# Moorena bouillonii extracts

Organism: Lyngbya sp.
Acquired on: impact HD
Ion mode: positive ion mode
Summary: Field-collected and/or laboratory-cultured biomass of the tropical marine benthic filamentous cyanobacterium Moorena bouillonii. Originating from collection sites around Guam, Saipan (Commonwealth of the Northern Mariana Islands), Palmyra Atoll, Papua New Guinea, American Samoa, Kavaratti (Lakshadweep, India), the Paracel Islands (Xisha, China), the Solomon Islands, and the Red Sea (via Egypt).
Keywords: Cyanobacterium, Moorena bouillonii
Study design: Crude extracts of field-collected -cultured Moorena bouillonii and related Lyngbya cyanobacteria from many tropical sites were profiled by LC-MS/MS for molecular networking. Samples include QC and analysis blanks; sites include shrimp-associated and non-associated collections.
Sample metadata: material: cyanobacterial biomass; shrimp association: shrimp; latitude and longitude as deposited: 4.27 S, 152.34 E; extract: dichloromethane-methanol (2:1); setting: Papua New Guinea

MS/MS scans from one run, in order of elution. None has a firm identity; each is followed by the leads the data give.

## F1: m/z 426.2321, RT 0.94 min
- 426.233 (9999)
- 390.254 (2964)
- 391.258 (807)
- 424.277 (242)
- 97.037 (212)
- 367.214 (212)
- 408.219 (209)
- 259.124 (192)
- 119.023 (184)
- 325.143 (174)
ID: Mass differences fit HCl to 390.254. Main product ions: 408.219 C25H31ClN3+, 390.254 C25H32N3O+. Tentative composition C25H33ClN3O+. (p = 0.73).
Structure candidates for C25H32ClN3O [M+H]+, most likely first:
CCC(Cl)CC1CCCCCCc2cc1c(C=C1N=C(c3ccc[nH]3)C=C1OC)[nH]2 (12%)
other (88%)

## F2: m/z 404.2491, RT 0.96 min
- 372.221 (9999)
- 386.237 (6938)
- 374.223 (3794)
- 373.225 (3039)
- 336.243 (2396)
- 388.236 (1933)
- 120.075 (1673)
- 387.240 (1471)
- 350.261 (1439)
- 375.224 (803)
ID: Mass differences fit H2O to 386.237, CH4O to 372.221. No confident formula. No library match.

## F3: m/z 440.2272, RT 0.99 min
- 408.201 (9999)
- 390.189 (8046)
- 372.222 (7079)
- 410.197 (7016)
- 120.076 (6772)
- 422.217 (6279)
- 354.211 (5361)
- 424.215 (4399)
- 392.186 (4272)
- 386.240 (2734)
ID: Mass differences fit H2O to 422.217, CH4O to 408.201. No confident formula. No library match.

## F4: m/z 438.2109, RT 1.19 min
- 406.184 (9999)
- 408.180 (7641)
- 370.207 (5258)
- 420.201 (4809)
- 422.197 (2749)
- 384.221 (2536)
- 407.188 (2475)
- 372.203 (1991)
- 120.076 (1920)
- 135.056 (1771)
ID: Mass differences fit H2O to 420.201, CH4O to 406.184. No confident formula. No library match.

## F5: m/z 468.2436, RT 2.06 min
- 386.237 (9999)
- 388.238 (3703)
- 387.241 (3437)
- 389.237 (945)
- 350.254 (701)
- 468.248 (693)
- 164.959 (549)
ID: No confident formula. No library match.

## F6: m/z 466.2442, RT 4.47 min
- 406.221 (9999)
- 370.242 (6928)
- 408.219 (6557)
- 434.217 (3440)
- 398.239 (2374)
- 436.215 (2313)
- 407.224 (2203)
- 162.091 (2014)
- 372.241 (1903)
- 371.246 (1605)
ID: Mass differences fit CH4O to 434.217, C2H4O2 to 406.221. No confident formula. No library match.
